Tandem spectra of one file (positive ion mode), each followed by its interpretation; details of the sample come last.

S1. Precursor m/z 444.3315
57.0707 : 4106 <C4H9+>; 87.0447 : 338; 89.0602 : 7817; 91.0547 : 330; 92.0206 : 280; 93.0702 : 759 <C7H9+>; 119.0492 : 300; 121.0648 : 7250 <C8H9O+>; 133.0859 : 4577; 147.0802 : 1141 <C10H11O+>; 149.0962 : 317; 165.0908 : 3720 <C10H13O2+>; 166.0938 : 230; 177.1121 : 841; 209.1168 : 1180 <C12H17O3+>; 227.1285 : 313; 233.1893 : 1606; 277.2161 : 1438; 315.1797 : 8944; 316.1831 : 615; 427.3050 : 9999; 428.3079 : 1344; 444.3312 : 1712 <precursor>
Annotation: Ion formula C24H46NO6+; adduct and structure open. RT = 3.0 min

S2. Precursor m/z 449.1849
55.0550 : 292; 57.0707 : 618 <C4H9+>; 67.0549 : 331; 71.0499 : 336; 75.0000 : 420; 83.0497 : 4860 <C5H7O+>; 97.0053 : 1506 <CH6O3P+>; 98.9847 : 207; 117.0101 : 9999; 135.0205 : 256; 147.0204 : 2802 <C5H8O3P+>; 147.0805 : 297; 147.1168 : 436 <C11H15+>; 149.0234 : 225; 149.0363 : 779 <C5H10O3P+>; 159.0204 : 807 <C6H8O3P+>; 165.0310 : 2259 <C5H10O4P+>; 179.0466 : 576 <C6H12O4P+>; 184.0732 : 267; 210.9919 : 243; 211.0519 : 333; 213.0075 : 694 <C5H11O5P2+>; 215.0829 : 213; 243.0179 : 6152 <C6H13O6P2+>; 361.0967 : 425 <C15H23O6P2+ (C5H12O lost)>; 417.1588 : 1156 <C19H31O6P2+ (CH4O lost)>; 449.1854 : 3430 <precursor>
Annotation: Best ion formula, uncertain: C20H35O7P2+. RT = 3.0 min

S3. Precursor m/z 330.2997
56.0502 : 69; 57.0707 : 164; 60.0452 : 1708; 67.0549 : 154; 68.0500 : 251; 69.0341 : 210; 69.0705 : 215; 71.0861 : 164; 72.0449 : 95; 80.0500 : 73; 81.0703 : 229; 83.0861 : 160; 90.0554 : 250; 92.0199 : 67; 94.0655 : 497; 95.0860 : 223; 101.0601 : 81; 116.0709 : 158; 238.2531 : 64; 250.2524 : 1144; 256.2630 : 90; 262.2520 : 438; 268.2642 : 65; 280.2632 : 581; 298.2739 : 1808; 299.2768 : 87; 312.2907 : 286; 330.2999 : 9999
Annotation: C19H40NO3+; most likely C19H39NO3 as [M+H]+. No structure assigned. RT = 3.1 min

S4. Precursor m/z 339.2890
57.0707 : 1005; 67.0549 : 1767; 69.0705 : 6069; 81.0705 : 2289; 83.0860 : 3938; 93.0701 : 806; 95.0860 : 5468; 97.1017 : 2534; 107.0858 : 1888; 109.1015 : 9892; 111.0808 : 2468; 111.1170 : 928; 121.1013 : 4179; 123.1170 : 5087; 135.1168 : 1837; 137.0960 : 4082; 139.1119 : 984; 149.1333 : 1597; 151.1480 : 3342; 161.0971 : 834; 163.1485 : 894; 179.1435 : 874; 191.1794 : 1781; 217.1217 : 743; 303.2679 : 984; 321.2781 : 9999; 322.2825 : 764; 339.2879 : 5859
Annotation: By mass alone: 163.1485 C12H19+, 151.1480 C11H19+, 149.1333 C11H17+, 139.1119 C9H15O+, 137.0960 C9H13O+, 135.1168 C10H15+, 123.1170 C9H15+, 121.1013 C9H13+, 111.1170 C8H15+, 111.0808 C7H11O+, 109.1015 C8H13+, 107.0858 C8H11+, 97.1017 C7H13+, 95.0860 C7H11+, 93.0701 C7H9+, 83.0860 C6H11+, 81.0705 C6H9+, 69.0705 C5H9+, 67.0549 C5H7+. No confident formula. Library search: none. RT = 3.1 min

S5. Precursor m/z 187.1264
55.0550 : 212; 57.0705 : 295; 74.0970 : 250; 83.0861 : 2755 <C6H11+>; 84.9603 : 1142; 88.0220 : 9999 <C3H6NS+ (C6H13N lost)>; 92.0222 : 1253; 93.0577 : 2493 <C6H7N+•>; 94.0609 : 223; 105.0482 : 285; 106.0654 : 6581; 107.0687 : 1190; 130.1590 : 1209; 168.0475 : 1211; 169.0483 : 204; 187.1263 : 5470 <precursor>
Annotation: Tentatively 3-cyclohexyl-1,1-dimethylthiourea, CN(C)C(=S)NC1CCCCC1 or a related isomer (C9H18N2S, [M+H]+). RT = 3.1 min.
Possible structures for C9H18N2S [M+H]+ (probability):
  3-cyclohexyl-1,1-dimethylthiourea, CN(C)C(=S)NC1CCCCC1 (0.36)
  not listed (0.64)

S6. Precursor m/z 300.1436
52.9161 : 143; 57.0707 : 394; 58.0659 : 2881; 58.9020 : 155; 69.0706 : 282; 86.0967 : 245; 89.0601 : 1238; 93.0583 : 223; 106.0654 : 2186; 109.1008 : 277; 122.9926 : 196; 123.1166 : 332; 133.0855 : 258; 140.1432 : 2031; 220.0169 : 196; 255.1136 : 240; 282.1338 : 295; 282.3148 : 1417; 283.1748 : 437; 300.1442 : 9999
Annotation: Mass differences fit H2O to 282.1338. By mass alone: 106.0654 C7H8N+, 89.0601 C4H9O2+, 86.0967 C5H12N+. No confident formula. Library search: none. RT = 3.1 min

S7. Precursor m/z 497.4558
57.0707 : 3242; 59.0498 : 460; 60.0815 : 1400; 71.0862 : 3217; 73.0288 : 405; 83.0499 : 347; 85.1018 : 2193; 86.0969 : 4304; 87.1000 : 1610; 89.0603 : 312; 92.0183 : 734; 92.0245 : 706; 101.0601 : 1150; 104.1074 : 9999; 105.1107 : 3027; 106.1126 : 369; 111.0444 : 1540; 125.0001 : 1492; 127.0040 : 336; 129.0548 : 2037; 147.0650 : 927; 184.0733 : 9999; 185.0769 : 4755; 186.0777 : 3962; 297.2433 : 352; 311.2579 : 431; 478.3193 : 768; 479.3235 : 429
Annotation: By mass alone: 129.0548 C6H9O3+, 111.0444 C6H7O2+, 104.1074 C5H14NO+, 101.0601 C5H9O2+, 92.0245 C4H2N3+, 86.0969 C5H12N+, 85.1018 C6H13+, 71.0862 C5H11+. No confident formula. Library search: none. RT = 3.1 min

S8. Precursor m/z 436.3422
57.0706 : 1722 <C4H9+>; 66.9657 : 386; 67.0551 : 395; 71.0499 : 306; 71.0862 : 2541 <C5H11+>; 73.0290 : 403 <C3H5O2+>; 77.9134 : 404; 85.1018 : 392; 89.0600 : 861; 95.0853 : 505 <C7H11+>; 99.0444 : 6611 <C5H7O2+>; 116.9682 : 658; 117.0097 : 1015; 135.8930 : 314; 149.0232 : 9999 <C8H5O3+>; 155.0098 : 428; 165.0314 : 474; 167.0339 : 1669 <C8H7O4+>; 183.0423 : 593; 195.0359 : 1482; 229.0028 : 630; 242.2839 : 9501; 279.1570 : 445; 376.2600 : 2088; 391.3419 : 510; 436.3400 : 2951 <precursor>
Annotation: C26H46NO4+; most likely C26H42O4 as [M+NH4]+. No structure assigned. A better scan would help confirm this. RT = 3.1 min.
Possible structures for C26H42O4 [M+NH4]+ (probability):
  Dinonyl phthalate, CCCCCCCCCOC(=O)c1ccccc1C(=O)OCCCCCCCCC (0.09)
  Octyl decyl phthalate, CCCCCCCCCCOC(=O)c1ccccc1C(=O)OCCCCCCCC (0.04)
  1-O-heptyl 2-O-undecyl benzene-1,2-dicarboxylate, CCCCCCCCCCCOC(=O)c1ccccc1C(=O)OCCCCCCC (0.03)
  bis(2-ethylheptyl) benzene-1,2-dicarboxylate, CCCCCC(CC)COC(=O)c1ccccc1C(=O)OCC(CC)CCCCC (0.03)
  not listed (0.81)

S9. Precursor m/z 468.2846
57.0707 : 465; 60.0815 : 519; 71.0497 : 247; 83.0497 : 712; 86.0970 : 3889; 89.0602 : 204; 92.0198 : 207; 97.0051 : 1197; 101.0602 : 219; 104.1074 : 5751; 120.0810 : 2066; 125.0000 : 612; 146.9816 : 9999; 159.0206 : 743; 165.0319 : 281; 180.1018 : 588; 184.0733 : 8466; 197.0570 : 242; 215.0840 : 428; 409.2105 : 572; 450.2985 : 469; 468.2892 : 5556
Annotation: By mass alone: 120.0810 C8H10N+, 104.1074 C5H14NO+, 86.0970 C5H12N+, 83.0497 C5H7O+. No confident formula. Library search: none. RT = 3.1 min

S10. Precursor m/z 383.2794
57.0707 : 4519 <C4H9+>; 59.0610 : 238; 81.0704 : 567 <C6H9+>; 89.0602 : 5805; 92.0205 : 414; 93.0703 : 1446 <C7H9+>; 95.0860 : 547 <C7H11+>; 109.1014 : 473 <C8H13+>; 121.0649 : 6254 <C8H9O+>; 133.0856 : 1677; 135.0806 : 319; 147.0808 : 594 <C10H11O+>; 149.0597 : 323; 165.0910 : 2973 <C10H13O2+>; 177.1124 : 255; 209.1170 : 285; 271.1535 : 9999; 272.1574 : 553; 383.2796 : 533 <precursor>
Annotation: Ion formula C22H39O5+; adduct and structure open. RT = 3.1 min

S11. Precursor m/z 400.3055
57.0707 : 2851 <C4H9+>; 60.0815 : 287; 85.0289 : 2414 <C4H5O2+>; 86.0323 : 595; 89.0602 : 4428; 92.0191 : 226; 93.0703 : 846 <C7H9+>; 121.0648 : 5917 <C8H9O+>; 122.0680 : 212; 133.0858 : 1782; 147.0801 : 484 <C10H11O+>; 165.0907 : 3039 <C10H13O2+>; 177.1120 : 492; 183.1014 : 218; 209.1169 : 779 <C12H17O3+>; 233.1891 : 551; 271.1534 : 9999; 272.1572 : 573; 277.2161 : 489; 383.2787 : 4201; 384.2814 : 374
Annotation: Ion formula C22H42NO5+; adduct and structure open. RT = 3.1 min

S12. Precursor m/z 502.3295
55.0550 : 291; 67.0549 : 1498 <C5H7+>; 69.0706 : 645 <C5H9+>; 71.0736 : 834; 79.0548 : 1052 <C6H7+>; 81.0704 : 1615 <C6H9+>; 86.0969 : 7411 <C5H12N+>; 91.0546 : 943 <C7H7+>; 93.0703 : 1093 <C7H9+>; 95.0859 : 1426 <C7H11+>; 97.0652 : 271; 98.9846 : 402 <H4O4P+>; 105.0700 : 643 <C8H9+>; 107.0857 : 557 <C8H11+>; 109.1016 : 461 <C8H13+>; 117.0701 : 397 <C9H9+>; 119.0856 : 815 <C9H11+>; 121.1014 : 483 <C9H13+>; 124.9999 : 1930 <C2H6O4P+>; 129.0548 : 399 <C6H9O3+>; 133.1013 : 520 <C10H13+>; 163.0153 : 2365 <C5H8O4P+>; 184.0729 : 723 <C5H15NO4P+>; 203.1796 : 352 <C15H23+>; 361.2731 : 4480; 362.2767 : 447; 443.2556 : 1023 <C23H40O6P+ (C3H9N lost)>; 502.3293 : 9999 <precursor>
Annotation: Best ion formula, uncertain: C26H49NO6P+. RT = 3.1 min

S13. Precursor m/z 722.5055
57.0708 : 1190 <C4H9+>; 59.0500 : 3623 <C3H7O+>; 71.0862 : 2346 <C5H11+>; 73.0290 : 915 <C3H5O2+>; 73.0654 : 392; 85.1017 : 902 <C6H13+>; 87.0446 : 2315 <C4H7O2+>; 87.0810 : 222; 89.0602 : 9999 <C4H9O2+>; 91.0545 : 372; 92.0206 : 472; 101.0602 : 669 <C5H9O2+>; 103.0759 : 1229 <C5H11O2+>; 121.0650 : 1297 <C8H9O+>; 131.0704 : 234; 133.0859 : 4555 <C6H13O3+>; 147.0808 : 817 <C10H11O+>; 147.1012 : 676 <C7H15O3+>; 163.1118 : 362; 165.0914 : 413 <C10H13O2+>; 175.0962 : 456 <C8H15O4+>; 177.1120 : 1291 <C8H17O4+>; 184.0736 : 350; 191.1277 : 594 <C9H19O4+>; 247.2051 : 1442; 291.2314 : 1193; 705.4789 : 1534 <C37H69O12+ (NH3 lost)>; 722.5044 : 3254 <precursor>
Annotation: Tentatively CCCCCCCCCc1ccc(OCCOCCOCCOCCOCCOCCOCCOCCOCCOCCOCCO)cc1 or a related isomer (C37H68O12, [M+NH4]+). Likely class: Phenol ethers. RT = 3.1 min.
Possible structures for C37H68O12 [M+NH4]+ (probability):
  CCCCCCCCCc1ccc(OCCOCCOCCOCCOCCOCCOCCOCCOCCOCCOCCO)cc1 (0.37)
  CCCCCCC(C)(C)c1ccc(OCCOCCOCCOCCOCCOCCOCCOCCOCCOCCOCCO)cc1 (0.11)
  CCC(C)CCC(CC)c1ccc(OCCOCCOCCOCCOCCOCCOCCOCCOCCOCCOCCO)cc1 (0.06)
  not listed (0.46)

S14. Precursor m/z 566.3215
59.0499 : 259; 60.0815 : 263; 62.9252 : 230; 67.0549 : 277; 71.0735 : 200; 79.0548 : 257; 81.0705 : 204; 86.0969 : 2510 <C5H12N+>; 91.0547 : 336; 93.0703 : 238; 95.0857 : 235; 104.1073 : 9999 <C5H14NO+>; 105.0703 : 246; 119.0857 : 373; 146.9815 : 2954 <C2H5NaO4P+>; 195.0357 : 293; 361.2735 : 242; 383.2555 : 372; 507.2478 : 4956; 508.2513 : 611; 566.3210 : 5068 <precursor>
Annotation: A weak lead: LPC 20:4, C28H50NO7P, [M+Na]+. RT = 3.1 min

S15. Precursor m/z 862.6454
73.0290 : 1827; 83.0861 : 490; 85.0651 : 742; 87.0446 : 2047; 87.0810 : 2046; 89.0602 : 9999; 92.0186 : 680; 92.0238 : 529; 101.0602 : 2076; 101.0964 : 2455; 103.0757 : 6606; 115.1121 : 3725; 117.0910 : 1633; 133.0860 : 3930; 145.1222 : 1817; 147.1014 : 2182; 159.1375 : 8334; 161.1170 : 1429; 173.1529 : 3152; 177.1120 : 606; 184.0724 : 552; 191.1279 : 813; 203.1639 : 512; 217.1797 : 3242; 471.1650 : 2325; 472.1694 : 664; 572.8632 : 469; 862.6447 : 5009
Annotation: By mass alone: 133.0860 C6H13O3+, 117.0910 C6H13O2+, 115.1121 C7H15O+, 103.0757 C5H11O2+, 101.0964 C6H13O+, 101.0602 C5H9O2+, 89.0602 C4H9O2+, 87.0810 C5H11O+, 87.0446 C4H7O2+, 85.0651 C5H9O+, 73.0290 C3H5O2+. No confident formula. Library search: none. RT = 3.1 min

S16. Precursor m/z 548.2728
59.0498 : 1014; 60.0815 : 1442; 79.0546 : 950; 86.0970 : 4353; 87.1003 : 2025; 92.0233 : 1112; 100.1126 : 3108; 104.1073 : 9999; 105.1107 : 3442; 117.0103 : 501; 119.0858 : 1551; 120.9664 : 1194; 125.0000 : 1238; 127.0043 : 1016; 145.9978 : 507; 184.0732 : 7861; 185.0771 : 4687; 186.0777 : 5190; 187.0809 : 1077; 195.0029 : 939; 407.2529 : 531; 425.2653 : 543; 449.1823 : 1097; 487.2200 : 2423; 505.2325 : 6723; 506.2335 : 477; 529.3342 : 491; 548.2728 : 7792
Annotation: By mass alone: 119.0858 C9H11+, 104.1073 C5H14NO+, 100.1126 C6H14N+, 86.0970 C5H12N+, 79.0546 C6H7+, 59.0498 C3H7O+. No confident formula. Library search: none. RT = 3.1 min

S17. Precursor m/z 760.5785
57.0707 : 1265 <C4H9+>; 59.0499 : 9999 <C3H7O+>; 73.0291 : 556 <C3H5O2+>; 86.0969 : 496; 87.0445 : 340; 89.0602 : 1872 <C4H9O2+>; 101.0600 : 437 <C5H9O2+>; 101.0965 : 511 <C6H13O+>; 103.0757 : 1431 <C5H11O2+>; 104.1074 : 2197; 115.1119 : 1400 <C7H15O+>; 117.0913 : 528 <C6H13O2+>; 133.0863 : 530 <C6H13O3+>; 145.1225 : 382; 146.9818 : 389; 147.1015 : 322; 159.1378 : 901 <C9H19O2+>; 173.1535 : 1716 <C10H21O2+>; 184.0732 : 395; 217.1801 : 419 <C12H25O3+>; 231.1952 : 318; 507.2477 : 1359; 566.3217 : 1562; 567.3197 : 300; 760.5765 : 1393 <precursor>
Annotation: Best ion formula, uncertain: C38H82NO13+. This spectrum alone may not be enough to confirm it. RT = 3.1 min

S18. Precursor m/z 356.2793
57.0707 : 3647 <C4H9+ (*C(C)(C)C)>; 59.0499 : 580 <C3H7O+>; 89.0603 : 2459; 92.0195 : 321; 93.0704 : 1001 <C7H9+>; 95.0857 : 208; 103.0757 : 944 <C5H11O2+>; 104.0791 : 244; 121.0649 : 4851 <C8H9O+>; 133.0857 : 1075; 147.0804 : 202; 165.0908 : 3503 <C10H13O2+>; 227.1276 : 9999 <C12H19O4+ (*c1ccc(OCCOCCOCCO)cc1)>; 228.1317 : 738; 356.2797 : 320 <precursor>
Annotation: Likely CC(C)(C)CC(C)(C)c1ccc(OCCOCCOCCO)cc1 (C20H34O4, [M+NH4]+). Likely class: Benzene and substituted derivatives. RT = 3.1 min.
Possible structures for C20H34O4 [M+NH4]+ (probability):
  CC(C)(C)CC(C)(C)c1ccc(OCCOCCOCCO)cc1 (0.72)
  not listed (0.28)

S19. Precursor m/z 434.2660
57.0706 : 1366 <C4H9+>; 67.0548 : 1937 <C5H7+>; 69.0705 : 893 <C5H9+>; 79.0550 : 726 <C6H7+>; 81.0704 : 3728 <C6H9+>; 83.0498 : 1867 <C5H7O+>; 83.0860 : 914 <C6H11+>; 91.0547 : 829 <C7H7+>; 93.0703 : 526 <C7H9+>; 95.0859 : 3115 <C7H11+>; 98.9844 : 4274 <H4O4P+>; 107.0858 : 528 <C8H11+>; 109.1014 : 1940 <C8H13+>; 117.0102 : 1306; 123.1170 : 930 <C9H15+>; 133.1010 : 918 <C10H13+>; 135.1165 : 550 <C10H15+>; 147.1169 : 1248 <C11H15+>; 155.0102 : 9999 <C3H8O5P+>; 163.1481 : 1013 <C12H19+>; 165.0307 : 1195 <C5H10O4P+>; 229.0020 : 2871; 245.2259 : 2553; 263.2366 : 5761; 321.0287 : 1205; 377.0912 : 1156; 417.1580 : 4338; 417.2411 : 818 <C21H38O6P+ (NH3 lost)>
Annotation: Best ion formula, uncertain: C21H41NO6P+. RT = 3.1 min.
Possible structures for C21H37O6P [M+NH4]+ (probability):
  CPA(18:2(9Z,12Z)/0:0), CCCCCC=CCC=CCCCCCCCC(=O)OCC1COP(=O)(O)O1 (0.44)
  not listed (0.56)

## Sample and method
Organism or sample type: Homo sapiens
Instrument: Q-Exactive MS
Study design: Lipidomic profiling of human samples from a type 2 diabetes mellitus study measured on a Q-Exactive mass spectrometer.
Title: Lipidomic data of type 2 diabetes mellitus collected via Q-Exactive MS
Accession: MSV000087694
